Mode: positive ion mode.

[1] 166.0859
103.055	6	C8H7+
120.081	100	C8H10N+
124.087	32
166.086	6	precursor
Tentatively Phenylalanine, NC(Cc1ccccc1)C(=O)O (C9H11NO2, [M+H]+). Elutes at 855 s.
Structure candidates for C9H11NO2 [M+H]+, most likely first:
- Phenylalanine, NC(Cc1ccccc1)C(=O)O 64%
- other 36%

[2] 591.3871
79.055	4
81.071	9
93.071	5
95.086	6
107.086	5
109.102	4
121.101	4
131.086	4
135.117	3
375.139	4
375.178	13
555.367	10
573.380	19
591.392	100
Neutral losses: 2 H2O to 555.367. By mass alone: 135.117 C10H15+, 131.086 C10H11+, 121.101 C9H13+, 109.102 C8H13+, 107.086 C8H11+, 95.086 C7H11+, 93.071 C7H9+, 81.071 C6H9+, 79.055 C6H7+. No formula scored well. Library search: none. Elutes at 683 s.

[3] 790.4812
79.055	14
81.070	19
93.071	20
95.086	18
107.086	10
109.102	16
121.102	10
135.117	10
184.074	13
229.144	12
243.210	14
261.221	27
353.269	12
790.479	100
By mass alone: 135.117 C10H15+, 121.102 C9H13+, 109.102 C8H13+, 107.086 C8H11+, 95.086 C7H11+, 93.071 C7H9+, 81.070 C6H9+, 79.055 C6H7+. No formula scored well. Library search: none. Elutes at 774 s.

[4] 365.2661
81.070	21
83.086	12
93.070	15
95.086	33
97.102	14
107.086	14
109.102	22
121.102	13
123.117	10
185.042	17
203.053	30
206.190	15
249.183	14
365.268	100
By mass alone: 123.117 C9H15+, 121.102 C9H13+, 109.102 C8H13+, 107.086 C8H11+, 97.102 C7H13+, 95.086 C7H11+, 93.070 C7H9+, 83.086 C6H11+, 81.070 C6H9+. No formula scored well. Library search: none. Elutes at 771 s.

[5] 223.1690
81.034	37	C5H5O+
81.070	81	C6H9+
83.086	61	C6H11+
93.070	33	C7H9+
95.050	32	C6H7O+
95.086	100	C7H11+
97.102	30	C7H13+
109.101	91	C8H13+
119.086	38	C9H11+
123.117	38	C9H15+
133.101	40	C10H13+
154.980	56
169.086	40
181.134	78
C14H23O2+; most likely C14H22O2 as [M+H]+. No structure assigned. Elutes at 699 s.
Structure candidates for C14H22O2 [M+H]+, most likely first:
- 2,5-Di-tert-butylhydroquinone, CC(C)(C)c1cc(O)c(C(C)(C)C)cc1O 36%
- other 64%

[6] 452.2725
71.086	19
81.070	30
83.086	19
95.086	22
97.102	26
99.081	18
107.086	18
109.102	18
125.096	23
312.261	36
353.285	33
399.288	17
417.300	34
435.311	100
By mass alone: 125.096 C8H13O+, 109.102 C8H13+, 107.086 C8H11+, 99.081 C6H11O+, 97.102 C7H13+, 95.086 C7H11+, 83.086 C6H11+, 81.070 C6H9+, 71.086 C5H11+. No formula scored well. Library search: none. Elutes at 697 s.

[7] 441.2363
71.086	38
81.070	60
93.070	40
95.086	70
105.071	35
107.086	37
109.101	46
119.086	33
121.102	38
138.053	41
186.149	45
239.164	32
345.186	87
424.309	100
By mass alone: 121.102 C9H13+, 119.086 C9H11+, 109.101 C8H13+, 107.086 C8H11+, 105.071 C8H9+, 95.086 C7H11+, 93.070 C7H9+, 81.070 C6H9+, 71.086 C5H11+. No formula scored well. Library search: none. Elutes at 691 s.

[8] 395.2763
71.086	13	C5H11+
81.071	28	C6H9+
83.086	20	C6H11+
93.070	17	C7H9+
95.086	43	C7H11+
97.102	17	C7H13+
107.086	16	C8H11+
109.102	28	C8H13+
121.101	14	C9H13+
123.117	14	C9H15+
319.073	14
351.099	25
365.286	15
395.275	100	precursor
Tentative composition C19H35N6O3+. This ion alone may not settle the call. Elutes at 843 s.

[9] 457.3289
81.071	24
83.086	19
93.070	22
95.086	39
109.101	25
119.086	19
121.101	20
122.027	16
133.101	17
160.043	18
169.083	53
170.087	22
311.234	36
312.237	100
By mass alone: 133.101 C10H13+, 121.101 C9H13+, 119.086 C9H11+, 109.101 C8H13+, 95.086 C7H11+, 93.070 C7H9+, 83.086 C6H11+. No formula scored well. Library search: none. Elutes at 812 s.

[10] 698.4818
79.055	35	C6H7+
81.070	89	C6H9+
83.086	38	C6H11+
91.055	43	C7H7+
93.070	51	C7H9+
95.086	99	C7H11+
97.102	41	C7H13+
107.086	53	C8H11+
109.102	100	C8H13+
125.097	86	C8H13O+
133.102	32	C10H13+
149.096	33	C10H13O+
227.126	52
615.415	34	C36H57NO7+•
Tentative composition C38H68NO10+. This scan alone may not settle the call. Elutes at 857 s.

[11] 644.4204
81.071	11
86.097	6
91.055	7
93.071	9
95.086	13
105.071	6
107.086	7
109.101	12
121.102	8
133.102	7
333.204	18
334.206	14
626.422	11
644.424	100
By mass alone: 133.102 C10H13+, 109.101 C8H13+, 105.071 C8H9+, 95.086 C7H11+, 86.097 C5H12N+, 81.071 C6H9+. Possible markers: 86.097 (leucine or isoleucine immonium). No formula scored well. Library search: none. Elutes at 717 s.

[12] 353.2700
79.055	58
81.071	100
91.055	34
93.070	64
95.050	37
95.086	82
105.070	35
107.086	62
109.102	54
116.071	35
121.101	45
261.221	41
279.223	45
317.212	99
By mass alone: 121.101 C9H13+, 116.071 C5H10NO2+, 109.102 C8H13+, 107.086 C8H11+, 105.070 C8H9+, 95.086 C7H11+, 95.050 C6H7O+, 93.070 C7H9+, 91.055 C7H7+, 81.071 C6H9+, 79.055 C6H7+. Possible markers: 91.055 (benzyl or tropylium). No formula scored well. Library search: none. Elutes at 719 s.

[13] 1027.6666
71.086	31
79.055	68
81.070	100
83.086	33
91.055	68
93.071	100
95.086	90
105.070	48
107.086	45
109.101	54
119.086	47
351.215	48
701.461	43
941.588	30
By mass alone: 119.086 C9H11+, 109.101 C8H13+, 107.086 C8H11+, 105.070 C8H9+, 95.086 C7H11+, 93.071 C7H9+, 91.055 C7H7+, 83.086 C6H11+, 81.070 C6H9+, 79.055 C6H7+, 71.086 C5H11+. Possible markers: 91.055 (benzyl or tropylium). No formula scored well. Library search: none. Elutes at 834 s.

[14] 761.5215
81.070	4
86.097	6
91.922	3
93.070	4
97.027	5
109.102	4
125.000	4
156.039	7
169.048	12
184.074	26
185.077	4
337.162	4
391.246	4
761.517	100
By mass alone: 109.102 C8H13+, 93.070 C7H9+, 86.097 C5H12N+, 81.070 C6H9+. No formula scored well. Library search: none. Elutes at 799 s.

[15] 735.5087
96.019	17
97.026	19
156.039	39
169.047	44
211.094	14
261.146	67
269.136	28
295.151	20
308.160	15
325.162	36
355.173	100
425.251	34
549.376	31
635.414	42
By mass alone: 96.019 C3H2N3O+. No formula scored well. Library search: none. Elutes at 845 s.

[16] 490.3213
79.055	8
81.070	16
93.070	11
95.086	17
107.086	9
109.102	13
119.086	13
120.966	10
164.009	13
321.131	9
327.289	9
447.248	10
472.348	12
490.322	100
By mass alone: 119.086 C9H11+, 109.102 C8H13+, 107.086 C8H11+, 95.086 C7H11+, 93.070 C7H9+, 81.070 C6H9+, 79.055 C6H7+. No formula scored well. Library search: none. Elutes at 778 s.

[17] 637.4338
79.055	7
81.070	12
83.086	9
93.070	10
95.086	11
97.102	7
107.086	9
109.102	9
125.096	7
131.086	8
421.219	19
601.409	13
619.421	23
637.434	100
By mass alone: 131.086 C10H11+, 125.096 C8H13O+, 109.102 C8H13+, 107.086 C8H11+, 97.102 C7H13+, 95.086 C7H11+, 93.070 C7H9+, 83.086 C6H11+, 81.070 C6H9+, 79.055 C6H7+. No formula scored well. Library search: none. Elutes at 706 s.

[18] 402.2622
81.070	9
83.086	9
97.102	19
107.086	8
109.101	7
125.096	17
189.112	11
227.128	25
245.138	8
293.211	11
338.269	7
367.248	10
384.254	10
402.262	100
Formula candidates: C24H36NO4+ (86% of fragment height). If right, neutral C24H35NO4, [M+H]+. Assuming C24H36NO4+: fragment formulas: 384.254 C24H34NO3+, 293.211 C18H29O3+, 227.128 C12H19O4+, 189.112 C9H17O4+, 125.096 C8H13O+, 109.101 C8H13+, 107.086 C8H11+, 97.102 C7H13+, 83.086 C6H11+, 81.070 C6H9+. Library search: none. Elutes at 700 s.

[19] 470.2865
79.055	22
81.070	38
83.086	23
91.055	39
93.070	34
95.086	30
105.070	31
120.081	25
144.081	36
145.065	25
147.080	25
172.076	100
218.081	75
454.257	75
By mass alone: 144.081 C10H10N+, 120.081 C8H10N+, 105.070 C8H9+, 95.086 C7H11+, 93.070 C7H9+, 91.055 C7H7+, 83.086 C6H11+, 81.070 C6H9+, 79.055 C6H7+. Possible markers: 120.081 (phenylalanine immonium), 91.055 (benzyl or tropylium). Formula candidates: C21H45NO8P+ (92% of fragment height). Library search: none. Elutes at 727 s.

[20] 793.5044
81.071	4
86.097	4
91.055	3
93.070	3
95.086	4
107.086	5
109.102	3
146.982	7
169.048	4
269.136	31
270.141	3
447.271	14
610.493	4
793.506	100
By mass alone: 109.102 C8H13+, 107.086 C8H11+, 93.070 C7H9+, 91.055 C7H7+, 86.097 C5H12N+, 81.071 C6H9+. No formula scored well. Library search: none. Elutes at 739 s.

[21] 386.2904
74.061	18	C3H8NO+
81.071	22	C6H9+
95.086	27	C7H11+
102.055	50	C4H8NO2+
105.070	62	C8H9+
107.086	20	C8H11+
109.101	21	C8H13+
126.055	16	C6H8NO2+
144.066	51	C6H10NO3+
145.069	20
162.076	87	C6H12NO4+
163.080	31
299.277	100
369.281	52
Tentative composition C21H40NO5+. Elutes at 804 s.

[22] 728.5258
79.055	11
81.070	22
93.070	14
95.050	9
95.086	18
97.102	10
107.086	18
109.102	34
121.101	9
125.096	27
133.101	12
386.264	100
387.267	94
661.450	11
By mass alone: 133.101 C10H13+, 125.096 C8H13O+, 121.101 C9H13+, 109.102 C8H13+, 107.086 C8H11+, 97.102 C7H13+, 95.086 C7H11+, 95.050 C6H7O+, 93.070 C7H9+, 81.070 C6H9+, 79.055 C6H7+. No formula scored well. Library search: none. Elutes at 857 s.

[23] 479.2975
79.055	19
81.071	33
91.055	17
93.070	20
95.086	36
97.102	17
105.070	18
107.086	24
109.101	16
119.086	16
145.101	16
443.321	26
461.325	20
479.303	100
Neutral losses: HCl to 443.321. By mass alone: 145.101 C11H13+, 119.086 C9H11+, 109.101 C8H13+, 107.086 C8H11+, 105.070 C8H9+, 97.102 C7H13+, 95.086 C7H11+, 93.070 C7H9+, 91.055 C7H7+, 81.071 C6H9+, 79.055 C6H7+. Possible markers: 91.055 (benzyl or tropylium). No formula scored well. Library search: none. Elutes at 686 s.

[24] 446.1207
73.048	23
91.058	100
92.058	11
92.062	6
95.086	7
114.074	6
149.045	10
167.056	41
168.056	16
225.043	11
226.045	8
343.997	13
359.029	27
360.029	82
Likely siloxane background ion. Elutes at 792 s.

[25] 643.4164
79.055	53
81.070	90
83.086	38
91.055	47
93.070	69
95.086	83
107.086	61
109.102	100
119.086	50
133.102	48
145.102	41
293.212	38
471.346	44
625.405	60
Formula candidates: C33H59N2O10+ (87% of fragment height). If right, neutral C33H58N2O10, [M+H]+. Assuming C33H59N2O10+: assigned ions: 625.405 C33H57N2O9+, 471.346 C30H47O4+, 293.212 C18H29O3+, 145.102 C11H13+, 133.102 C10H13+, 119.086 C9H11+, 109.102 C8H13+, 107.086 C8H11+, 95.086 C7H11+, 93.070 C7H9+, 91.055 C7H7+, 83.086 C6H11+, 81.070 C6H9+, 79.055 C6H7+. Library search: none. Elutes at 838 s.

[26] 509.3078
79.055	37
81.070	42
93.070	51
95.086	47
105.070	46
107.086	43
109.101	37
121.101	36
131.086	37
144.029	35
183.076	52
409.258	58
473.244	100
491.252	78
By mass alone: 131.086 C10H11+, 121.101 C9H13+, 109.101 C8H13+, 107.086 C8H11+, 105.070 C8H9+, 95.086 C7H11+, 93.070 C7H9+, 81.070 C6H9+, 79.055 C6H7+. No formula scored well. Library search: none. Elutes at 690 s.

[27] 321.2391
81.070	37	C6H9+
93.070	35	C7H9+
95.086	41	C7H11+
97.102	30	C7H13+
107.086	38	C8H11+
109.102	25	C8H13+
119.086	25	C9H11+
121.065	100	C8H9O+
121.101	26	C9H13+
142.086	30
163.075	45
233.154	25
289.179	61
303.232	31
Tentative composition C18H34NaO3+. The call may need more than this one scan. Elutes at 687 s.

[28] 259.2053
105.070	45	C8H9+
117.070	21	C9H9+
119.086	25	C9H11+
129.045	41
143.086	27	C11H11+
145.101	26	C11H13+
146.024	22
147.117	32	C11H15+
161.132	38	C12H17+
173.132	23	C13H17+
175.112	38	C12H15O+
241.036	54
241.195	41	C18H25+
259.206	100	precursor
Ion formula C18H27O+; adduct and structure open. Likely class: Fatty Acyls. Elutes at 806 s.

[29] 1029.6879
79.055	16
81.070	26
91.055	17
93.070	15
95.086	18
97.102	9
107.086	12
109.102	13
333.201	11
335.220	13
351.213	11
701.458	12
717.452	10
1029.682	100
By mass alone: 109.102 C8H13+, 107.086 C8H11+, 97.102 C7H13+, 95.086 C7H11+, 93.070 C7H9+, 91.055 C7H7+, 81.070 C6H9+, 79.055 C6H7+. Possible markers: 91.055 (benzyl or tropylium). No formula scored well. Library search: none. Elutes at 829 s.

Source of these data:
Organism: Streptomyces clavuligerus
MS platform: Q Exactive
This injection: extract: methanol; genotype: nocE overexpression
Study: Comparative genomics metabolomics analysis of Streptomyces species
